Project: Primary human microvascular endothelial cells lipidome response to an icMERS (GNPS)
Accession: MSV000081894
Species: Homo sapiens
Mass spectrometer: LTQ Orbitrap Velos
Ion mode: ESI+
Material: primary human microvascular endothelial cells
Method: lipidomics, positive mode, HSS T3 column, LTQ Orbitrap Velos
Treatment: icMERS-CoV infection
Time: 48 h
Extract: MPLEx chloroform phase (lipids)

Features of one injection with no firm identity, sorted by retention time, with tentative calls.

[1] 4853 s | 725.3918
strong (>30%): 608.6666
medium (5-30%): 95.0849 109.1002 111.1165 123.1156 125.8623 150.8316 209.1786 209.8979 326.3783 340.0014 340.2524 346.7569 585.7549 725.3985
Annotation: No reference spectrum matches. No formula scored well. Fragments with one fitting formula: 123.1156 C9H15+, 111.1165 C8H15+, 109.1002 C8H13+, 95.0849 C7H11+.

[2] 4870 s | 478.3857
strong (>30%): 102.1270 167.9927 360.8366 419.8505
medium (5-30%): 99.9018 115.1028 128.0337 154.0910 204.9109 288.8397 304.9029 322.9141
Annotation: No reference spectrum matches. No formula scored well. Fragments with one fitting formula: 128.0337 C5H6NO3+, 102.1270 C6H16N+.

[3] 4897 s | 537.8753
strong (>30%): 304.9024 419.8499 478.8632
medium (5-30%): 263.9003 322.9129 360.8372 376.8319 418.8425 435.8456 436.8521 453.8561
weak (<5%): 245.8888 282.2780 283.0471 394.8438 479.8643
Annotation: Likely inorganic or metal-containing ion. Confidence 0.80.

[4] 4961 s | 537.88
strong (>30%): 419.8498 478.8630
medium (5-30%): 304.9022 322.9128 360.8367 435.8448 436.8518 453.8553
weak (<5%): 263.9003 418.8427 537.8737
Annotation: Likely inorganic or metal-containing ion. Confidence 0.80.

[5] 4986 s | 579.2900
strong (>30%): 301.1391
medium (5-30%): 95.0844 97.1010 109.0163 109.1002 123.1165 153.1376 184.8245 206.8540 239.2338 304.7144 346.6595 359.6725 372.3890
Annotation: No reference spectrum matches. No formula scored well. Fragments with one fitting formula: 153.1376 C9H17N2+, 123.1165 C9H15+, 109.1002 C8H13+, 97.1010 C7H13+, 95.0844 C7H11+.

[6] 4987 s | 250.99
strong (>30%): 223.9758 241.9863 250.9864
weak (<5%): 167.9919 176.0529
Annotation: Likely inorganic or metal-containing ion. Confidence 0.80.

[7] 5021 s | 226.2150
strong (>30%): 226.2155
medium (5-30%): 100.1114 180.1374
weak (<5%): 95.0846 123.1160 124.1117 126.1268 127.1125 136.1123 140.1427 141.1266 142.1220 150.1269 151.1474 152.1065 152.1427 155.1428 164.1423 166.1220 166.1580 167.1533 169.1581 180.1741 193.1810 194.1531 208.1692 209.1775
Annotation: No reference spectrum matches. No formula scored well. Fragments with one fitting formula: 167.1533 C10H19N2+, 166.1580 C11H20N+, 152.1427 C10H18N+, 151.1474 C11H19+, 140.1427 C9H18N+, 123.1160 C9H15+, 100.1114 C6H14N+.

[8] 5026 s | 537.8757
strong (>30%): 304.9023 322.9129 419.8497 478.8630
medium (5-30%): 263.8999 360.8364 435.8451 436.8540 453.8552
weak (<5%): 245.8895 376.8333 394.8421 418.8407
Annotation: Likely inorganic or metal-containing ion. Confidence 0.80.
